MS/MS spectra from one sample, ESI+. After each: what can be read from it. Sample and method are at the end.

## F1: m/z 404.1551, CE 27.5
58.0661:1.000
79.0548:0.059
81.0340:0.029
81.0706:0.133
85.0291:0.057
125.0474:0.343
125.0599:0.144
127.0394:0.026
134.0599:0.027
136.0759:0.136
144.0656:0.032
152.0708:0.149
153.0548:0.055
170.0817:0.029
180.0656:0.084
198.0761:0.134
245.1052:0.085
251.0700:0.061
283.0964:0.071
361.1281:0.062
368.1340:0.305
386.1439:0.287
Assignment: Mass differences fit H2O to 386.1439, 2 H2O to 368.1340. Small ions: 153.0548 C8H9O3+, 152.0708 C8H10NO2+, 136.0759 C8H10NO+, 125.0599 C7H9O2+, 85.0291 C4H5O2+, 81.0706 C6H9+, 79.0548 C6H7+.

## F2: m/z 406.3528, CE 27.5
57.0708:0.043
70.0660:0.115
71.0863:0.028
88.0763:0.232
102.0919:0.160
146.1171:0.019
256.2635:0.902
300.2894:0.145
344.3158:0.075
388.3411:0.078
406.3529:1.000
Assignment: [M+H]+ of C22H47NO5; probably CCCCCCCCCCCCN(CCO)CCOCCOCCOCCO or a near isomer. Likely class: Organonitrogen compounds.
Peak assignments: 57.0708 C4H9+; 70.0660 C4H8N+; 88.0763 C4H10NO+; 102.0919 C5H12NO+; 256.2635 C16H34NO+ (loss of C6H14O4); 300.2894 C18H38NO2+ (loss of C4H10O3); 344.3158 C20H42NO3+ (loss of C2H6O2); 388.3411 C22H46NO4+ (loss of H2O); 406.3529 C22H48NO5+ (precursor)
Ranked candidates for C22H47NO5 [M+H]+: CCCCCCCCCCCCN(CCO)CCOCCOCCOCCO, p=70%; other, p=30%

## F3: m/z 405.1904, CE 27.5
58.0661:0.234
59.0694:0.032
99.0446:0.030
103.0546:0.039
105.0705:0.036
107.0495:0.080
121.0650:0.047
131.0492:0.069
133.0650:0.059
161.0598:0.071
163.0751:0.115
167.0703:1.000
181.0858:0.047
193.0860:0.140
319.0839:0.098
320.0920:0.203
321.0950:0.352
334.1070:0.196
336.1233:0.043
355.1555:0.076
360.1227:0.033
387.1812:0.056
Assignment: Ion C22H29O7+, likely [M+H]+ of C22H28O7; structure open.
Peak assignments: 107.0495 C7H7O+; 121.0650 C8H9O+; 131.0492 C9H7O+; 133.0650 C9H9O+; 161.0598 C10H9O2+; 163.0751 C10H11O2+; 167.0703 C9H11O3+; 181.0858 C10H13O3+; 193.0860 C11H13O3+; 355.1555 C21H23O5+ (loss of CH6O2); 387.1812 C22H27O6+ (loss of H2O)

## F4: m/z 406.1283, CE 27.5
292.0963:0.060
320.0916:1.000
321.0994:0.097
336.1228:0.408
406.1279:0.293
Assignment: Tentative formulas, best first: C23H20NO6+ 0.84; C15H24N3O8S+ 0.15. If C23H20NO6+: peaks explained: 336.1228 C20H18NO4+, 320.0916 C19H14NO4+, 292.0963 C18H14NO3+.

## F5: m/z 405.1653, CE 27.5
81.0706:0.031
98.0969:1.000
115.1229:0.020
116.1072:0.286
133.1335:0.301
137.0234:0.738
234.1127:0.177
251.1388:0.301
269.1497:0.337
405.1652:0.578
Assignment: [M+H]+ of C20H24N2O7; best candidate, uncertain: Myxochelin A, O=C(NCCCCC(CO)NC(=O)c1cccc(O)c1O)c1cccc(O)c1O. Likely class: Benzene and substituted derivatives.
Peak assignments: 98.0969 C6H12N+; 116.1072 C6H14NO+; 133.1335 C6H17N2O+; 137.0234 C7H5O3+; 234.1127 C13H16NO3+ (loss of C7H9NO4); 251.1388 C13H19N2O3+ (loss of C7H6O4); 269.1497 C13H21N2O4+ (loss of C7H4O3); 405.1652 C20H25N2O7+ (precursor)
Ranked candidates for C20H24N2O7 [M+H]+: Myxochelin A, O=C(NCCCCC(CO)NC(=O)c1cccc(O)c1O)c1cccc(O)c1O, p=50%; O=C(NC(CCCCCO)NC(=O)c1cccc(O)c1O)c1cccc(O)c1O, p=4%; other, p=46%

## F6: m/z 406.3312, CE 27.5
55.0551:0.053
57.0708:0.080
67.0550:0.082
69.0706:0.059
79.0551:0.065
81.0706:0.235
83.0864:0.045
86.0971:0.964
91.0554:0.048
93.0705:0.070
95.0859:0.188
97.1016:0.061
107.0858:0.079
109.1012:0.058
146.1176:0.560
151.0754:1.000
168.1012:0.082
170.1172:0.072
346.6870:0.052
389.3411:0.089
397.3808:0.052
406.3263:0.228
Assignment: Ion C25H44NO3+, likely [M+H]+ of C25H43NO3; structure open.
Peak assignments: 55.0551 C4H7+; 57.0708 C4H9+; 67.0550 C5H7+; 69.0706 C5H9+; 79.0551 C6H7+; 81.0706 C6H9+; 83.0864 C6H11+; 86.0971 C5H12N+; 93.0705 C7H9+; 95.0859 C7H11+; 97.1016 C7H13+; 107.0858 C8H11+; 109.1012 C8H13+; 146.1176 C7H16NO2+; 151.0754 C9H11O2+; 168.1012 C9H14NO2+; 170.1172 C9H16NO2+
Ranked candidates for C25H43NO3 [M+H]+: CCCCCCCCCCCCCCCC(=O)NCCc1ccc(O)c(OC)c1 (in silico), p=13%; other, p=87%

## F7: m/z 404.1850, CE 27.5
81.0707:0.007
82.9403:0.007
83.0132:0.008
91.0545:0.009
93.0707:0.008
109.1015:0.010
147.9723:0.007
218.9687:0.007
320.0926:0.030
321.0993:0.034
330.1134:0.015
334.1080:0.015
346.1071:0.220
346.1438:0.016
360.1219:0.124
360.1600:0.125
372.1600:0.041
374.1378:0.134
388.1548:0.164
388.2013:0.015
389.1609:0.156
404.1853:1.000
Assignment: Ion C25H26NO4+, likely [M]+ of C25H26NO4; structure open.
Peak assignments: 91.0545 C7H7+; 109.1015 C8H13+; 320.0926 C19H14NO4+ (loss of C6H12); 321.0993 C19H15NO4+•; 330.1134 C21H16NO3+ (loss of C4H10O); 334.1080 C20H16NO4+ (loss of C5H10); 346.1071 C21H16NO4+ (loss of C4H10); 346.1438 C22H20NO3+ (loss of C3H6O); 360.1219 C22H18NO4+ (loss of C3H8); 360.1600 C23H22NO3+ (loss of C2H4O); 372.1600 C24H22NO3+ (loss of CH4O); 374.1378 C23H20NO4+ (loss of C2H6); 388.1548 C24H22NO4+ (loss of CH4); 389.1609 C24H23NO4+•; 404.1853 C25H26NO4+ (precursor)
Ranked candidates for C25H26NO4 [M]+: COc1ccc2cc3[n+](c(C4CCCC4)c2c1OC)CCc1cc2c(cc1-3)OCO2, p=31%; COc1ccc2c(CC=C(C)C)c3[n+](cc2c1OC)CCc1cc2c(cc1-3)OCO2, p=7%; other, p=62%

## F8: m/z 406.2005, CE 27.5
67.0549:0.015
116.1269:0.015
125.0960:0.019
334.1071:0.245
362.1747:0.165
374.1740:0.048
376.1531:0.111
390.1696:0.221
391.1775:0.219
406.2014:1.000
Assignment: Ion C25H28NO4+, likely [M]+ of C25H28NO4; structure open.
Peak assignments: 67.0549 C5H7+; 125.0960 C8H13O+; 334.1071 C20H16NO4+ (loss of C5H12); 362.1747 C23H24NO3+ (loss of C2H4O); 374.1740 C24H24NO3+ (loss of CH4O); 376.1531 C23H22NO4+ (loss of C2H6); 390.1696 C24H24NO4+ (loss of CH4); 391.1775 C24H25NO4+•; 406.2014 C25H28NO4+ (precursor)
Ranked candidates for C25H28NO4 [M]+: COc1ccc2c(CCC(C)C)c3[n+](cc2c1OC)CCc1cc2c(cc1-3)OCO2, p=24%; CCCCCc1c2[n+](cc3c(OC)c(OC)ccc13)CCc1cc3c(cc1-2)OCO3, p=12%; other, p=64%

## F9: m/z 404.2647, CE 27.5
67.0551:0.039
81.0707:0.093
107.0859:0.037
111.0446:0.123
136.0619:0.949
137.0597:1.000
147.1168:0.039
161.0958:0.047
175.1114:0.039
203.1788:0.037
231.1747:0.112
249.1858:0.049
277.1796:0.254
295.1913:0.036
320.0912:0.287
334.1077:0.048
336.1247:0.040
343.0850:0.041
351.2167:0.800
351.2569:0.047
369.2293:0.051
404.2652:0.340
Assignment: Small ions: 136.0619 C5H6N5+, 111.0446 C6H7O2+.

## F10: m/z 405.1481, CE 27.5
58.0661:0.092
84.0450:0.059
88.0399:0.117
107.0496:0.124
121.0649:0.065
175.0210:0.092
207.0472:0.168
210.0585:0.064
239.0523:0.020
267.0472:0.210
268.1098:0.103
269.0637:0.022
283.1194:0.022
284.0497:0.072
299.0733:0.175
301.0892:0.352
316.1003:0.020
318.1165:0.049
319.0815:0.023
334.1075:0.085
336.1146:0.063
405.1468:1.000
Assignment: Tentative formulas, best first: C20H25N2O5S+ 0.58. If right, neutral C20H24N2O5S, [M+H]+. If C20H25N2O5S+: main product ions: 318.1165 C17H20NO3S+, 316.1003 C17H18NO3S+, 301.0892 C17H17O3S+, 299.0733 C17H15O3S+, 269.0637 C16H13O2S+, 239.0523 C15H11OS+, 210.0585 C10H12NO2S+, 207.0472 C11H11O2S+, 175.0210 C10H7OS+, 121.0649 C8H9O+, 107.0496 C7H7O+, 88.0399 C3H6NO2+, 84.0450 C4H6NO+, 58.0661 C3H8N+.

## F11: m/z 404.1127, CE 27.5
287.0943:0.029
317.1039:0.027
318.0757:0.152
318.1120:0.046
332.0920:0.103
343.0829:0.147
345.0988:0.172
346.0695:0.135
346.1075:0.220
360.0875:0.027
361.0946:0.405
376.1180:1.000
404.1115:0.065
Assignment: Ion C23H18NO6+, likely [M+H]+ of C23H17NO6; structure open.
Peak assignments: 318.0757 C19H12NO4+ (loss of C4H6O2); 318.1120 C20H16NO3+ (loss of C3H2O3); 332.0920 C20H14NO4+ (loss of C3H4O2); 343.0829 C21H13NO4+•; 345.0988 C21H15NO4+•; 346.1075 C21H16NO4+ (loss of C2H2O2); 361.0946 C21H15NO5+•; 376.1180 C22H18NO5+ (loss of CO); 404.1115 C23H18NO6+ (precursor)

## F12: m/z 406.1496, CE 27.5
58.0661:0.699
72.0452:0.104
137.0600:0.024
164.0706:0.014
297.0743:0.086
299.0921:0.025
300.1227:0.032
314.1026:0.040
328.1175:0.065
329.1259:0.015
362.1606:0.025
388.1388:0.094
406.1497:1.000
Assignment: Tentative composition C20H24NO8+.
Peak assignments: 58.0661 C3H8N+; 72.0452 C3H6NO+; 300.1227 C17H18NO4+ (loss of C3H6O4); 314.1026 C17H16NO5+ (loss of C3H8O3); 328.1175 C18H18NO5+ (loss of C2H6O3); 388.1388 C20H22NO7+ (loss of H2O); 406.1497 C20H24NO8+ (precursor)

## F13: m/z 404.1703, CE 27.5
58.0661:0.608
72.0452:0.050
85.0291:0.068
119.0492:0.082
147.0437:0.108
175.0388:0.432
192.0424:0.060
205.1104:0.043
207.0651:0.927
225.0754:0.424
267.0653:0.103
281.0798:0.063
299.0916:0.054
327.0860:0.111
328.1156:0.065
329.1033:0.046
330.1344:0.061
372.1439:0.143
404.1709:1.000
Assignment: Ion C21H26NO7+, likely [M+H]+ of C21H25NO7; structure open.
Peak assignments: 58.0661 C3H8N+; 72.0452 C3H6NO+; 85.0291 C4H5O2+; 119.0492 C8H7O+; 147.0437 C9H7O2+; 175.0388 C10H7O3+; 207.0651 C11H11O4+ (loss of C10H15NO3); 225.0754 C11H13O5+ (loss of C10H13NO2); 299.0916 C17H15O5+ (loss of C4H11NO2); 327.0860 C18H15O6+ (loss of C3H11NO); 329.1033 C18H17O6+ (loss of C3H9NO); 330.1344 C18H20NO5+ (loss of C3H6O2); 372.1439 C20H22NO6+ (loss of CH4O); 404.1709 C21H26NO7+ (precursor)
Ranked candidates for C21H25NO7 [M+H]+: COc1c(C)c2c(c(O)c1CC=C(C)CCC(=O)N1C(=O)OCC1C)C(=O)OC2, p=10%; other, p=90%

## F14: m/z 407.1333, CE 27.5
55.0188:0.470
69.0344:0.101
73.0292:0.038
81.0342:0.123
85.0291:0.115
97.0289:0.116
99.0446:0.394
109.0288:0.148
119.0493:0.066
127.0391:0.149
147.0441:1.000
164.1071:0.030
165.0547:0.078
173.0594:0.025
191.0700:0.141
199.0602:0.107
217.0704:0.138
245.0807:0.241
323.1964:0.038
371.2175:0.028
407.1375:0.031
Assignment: Ion C20H23O9+, likely [M+H]+ of C20H22O9; structure open.
Peak assignments: 55.0188 C3H3O+; 69.0344 C4H5O+; 81.0342 C5H5O+; 85.0291 C4H5O2+; 97.0289 C5H5O2+; 99.0446 C5H7O2+; 109.0288 C6H5O2+; 119.0493 C8H7O+; 127.0391 C6H7O3+; 147.0441 C9H7O2+; 165.0547 C9H9O3+; 191.0700 C11H11O3+; 199.0602 C9H11O5+; 217.0704 C9H13O6+ (loss of C11H10O3); 245.0807 C14H13O4+ (loss of C6H10O5); 407.1375 C20H23O9+ (precursor)

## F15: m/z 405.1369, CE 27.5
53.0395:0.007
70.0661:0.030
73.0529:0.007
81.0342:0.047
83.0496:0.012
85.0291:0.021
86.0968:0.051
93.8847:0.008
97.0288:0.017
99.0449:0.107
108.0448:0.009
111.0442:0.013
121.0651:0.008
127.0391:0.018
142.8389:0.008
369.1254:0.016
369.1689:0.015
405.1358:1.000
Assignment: Small ions: 127.0391 C6H7O3+, 121.0651 C8H9O+, 111.0442 C6H7O2+, 108.0448 C6H6NO+, 97.0288 C5H5O2+, 86.0968 C5H12N+, 85.0291 C4H5O2+, 83.0496 C5H7O+, 81.0342 C5H5O+.

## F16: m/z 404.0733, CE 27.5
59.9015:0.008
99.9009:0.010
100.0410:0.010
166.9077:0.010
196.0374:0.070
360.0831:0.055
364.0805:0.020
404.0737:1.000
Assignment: Mass differences fit CO2 to 360.0831. Tentative formulas, best first: C15H19NO10P+ 0.52. If C15H19NO10P+: main product ions: 360.0831 C14H19NO8P+, 196.0374 C5H11NO5P+.

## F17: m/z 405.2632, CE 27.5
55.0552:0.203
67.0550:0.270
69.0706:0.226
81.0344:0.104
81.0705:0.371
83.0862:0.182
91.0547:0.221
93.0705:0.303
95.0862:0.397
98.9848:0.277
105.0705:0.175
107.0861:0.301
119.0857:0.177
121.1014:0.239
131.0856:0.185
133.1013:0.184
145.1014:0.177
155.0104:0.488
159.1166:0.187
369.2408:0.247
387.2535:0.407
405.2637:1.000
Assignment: Ion C24H37O5+, likely [M+H]+ of C24H36O5; structure open.
Peak assignments: 55.0552 C4H7+; 67.0550 C5H7+; 69.0706 C5H9+; 81.0344 C5H5O+; 81.0705 C6H9+; 83.0862 C6H11+; 91.0547 C7H7+; 93.0705 C7H9+; 95.0862 C7H11+; 105.0705 C8H9+; 107.0861 C8H11+; 119.0857 C9H11+; 121.1014 C9H13+; 131.0856 C10H11+; 133.1013 C10H13+; 145.1014 C11H13+; 159.1166 C12H15+; 387.2535 C24H35O4+ (loss of H2O); 405.2637 C24H37O5+ (precursor)

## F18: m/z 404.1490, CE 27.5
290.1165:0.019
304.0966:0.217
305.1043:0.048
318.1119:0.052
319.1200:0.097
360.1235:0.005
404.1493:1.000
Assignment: Ion C24H22NO5+, likely [M+H]+ of C24H21NO5; structure open. Likely class: Benzene and substituted derivatives.
Peak assignments: 304.0966 C19H14NO3+ (loss of C5H8O2); 305.1043 C19H15NO3+•; 318.1119 C20H16NO3+ (loss of C4H6O2); 319.1200 C20H17NO3+•; 404.1493 C24H22NO5+ (precursor)
Ranked candidates for C24H21NO5 [M+H]+: C=CCOC(=O)COc1cc(C)c2c(c1)OC(=Cc1cn(C)c3ccccc13)C2=O, p=27%; C=CCOC(=O)COc1ccc2c(c1C)OC(=Cc1cn(C)c3ccccc13)C2=O, p=22%; COc1cc2cc(C(OC(=O)C3CC3)c3ccc4ncccc4c3)oc2cc1OC, p=6%; other, p=45%

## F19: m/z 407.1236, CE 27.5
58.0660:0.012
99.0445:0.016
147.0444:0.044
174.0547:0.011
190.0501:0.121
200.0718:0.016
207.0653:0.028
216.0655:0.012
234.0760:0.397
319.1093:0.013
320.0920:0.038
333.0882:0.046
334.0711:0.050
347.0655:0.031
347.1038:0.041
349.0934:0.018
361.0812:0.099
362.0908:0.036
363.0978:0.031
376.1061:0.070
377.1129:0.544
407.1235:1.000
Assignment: Tentative composition C22H19N2O6+.
Peak assignments: 147.0444 C9H7O2+; 190.0501 C10H8NO3+; 207.0653 C11H11O4+; 234.0760 C12H12NO4+ (loss of C10H7NO2); 320.0920 C19H14NO4+ (loss of C3H5NO2); 333.0882 C19H13N2O4+ (loss of C3H6O2); 334.0711 C19H12NO5+ (loss of C3H7NO); 347.0655 C19H11N2O5+ (loss of C3H8O); 347.1038 C20H15N2O4+ (loss of C2H4O2); 361.0812 C20H13N2O5+ (loss of C2H6O); 363.0978 C20H15N2O5+ (loss of C2H4O); 376.1061 C21H16N2O5+•; 377.1129 C21H17N2O5+ (loss of CH2O); 407.1235 C22H19N2O6+ (precursor)

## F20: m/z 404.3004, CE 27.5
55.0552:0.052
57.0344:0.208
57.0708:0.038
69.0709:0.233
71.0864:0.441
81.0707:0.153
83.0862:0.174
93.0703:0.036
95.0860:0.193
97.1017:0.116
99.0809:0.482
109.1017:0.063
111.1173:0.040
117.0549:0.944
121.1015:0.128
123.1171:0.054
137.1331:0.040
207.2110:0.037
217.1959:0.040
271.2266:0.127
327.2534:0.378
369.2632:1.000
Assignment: Tentative composition C21H42NO6+.
Peak assignments: 55.0552 C4H7+; 57.0344 C3H5O+; 69.0709 C5H9+; 71.0864 C5H11+; 81.0707 C6H9+; 83.0862 C6H11+; 95.0860 C7H11+; 97.1017 C7H13+; 99.0809 C6H11O+; 109.1017 C8H13+; 111.1173 C8H15+; 117.0549 C5H9O3+; 121.1015 C9H13+; 123.1171 C9H15+; 137.1331 C10H17+; 217.1959 C16H25+ (loss of C5H17NO6); 271.2266 C16H31O3+ (loss of C5H11NO3); 327.2534 C19H35O4+ (loss of C2H7NO2); 369.2632 C21H37O5+ (loss of H2O + NH3)

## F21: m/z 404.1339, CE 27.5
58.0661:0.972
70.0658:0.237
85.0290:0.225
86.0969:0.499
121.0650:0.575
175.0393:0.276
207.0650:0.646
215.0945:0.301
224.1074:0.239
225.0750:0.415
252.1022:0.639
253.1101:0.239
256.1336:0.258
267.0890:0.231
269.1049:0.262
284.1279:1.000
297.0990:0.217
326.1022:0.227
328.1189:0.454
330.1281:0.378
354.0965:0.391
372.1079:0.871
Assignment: Mass differences fit CH4O to 372.1079. Small ions: 121.0650 C8H9O+, 86.0969 C5H12N+, 85.0290 C4H5O2+, 70.0658 C4H8N+.

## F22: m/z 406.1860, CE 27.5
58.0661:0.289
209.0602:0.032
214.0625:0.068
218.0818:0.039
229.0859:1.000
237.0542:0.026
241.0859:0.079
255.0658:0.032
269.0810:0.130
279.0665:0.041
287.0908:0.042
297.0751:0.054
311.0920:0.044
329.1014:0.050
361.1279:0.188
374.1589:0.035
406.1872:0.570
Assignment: Tentative composition C21H28NO7+.
Peak assignments: 58.0661 C3H8N+; 229.0859 C14H13O3+ (loss of C7H15NO4); 241.0859 C15H13O3+ (loss of C6H15NO4); 287.0908 C16H15O5+ (loss of C5H13NO2); 311.0920 C18H15O5+ (loss of C3H13NO2); 329.1014 C18H17O6+ (loss of C3H11NO); 361.1279 C19H21O7+ (loss of C2H7N); 406.1872 C21H28NO7+ (precursor)

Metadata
Species named by the depositors: Coptis chinensis
Mass spectrometer: Q Exactive
Project: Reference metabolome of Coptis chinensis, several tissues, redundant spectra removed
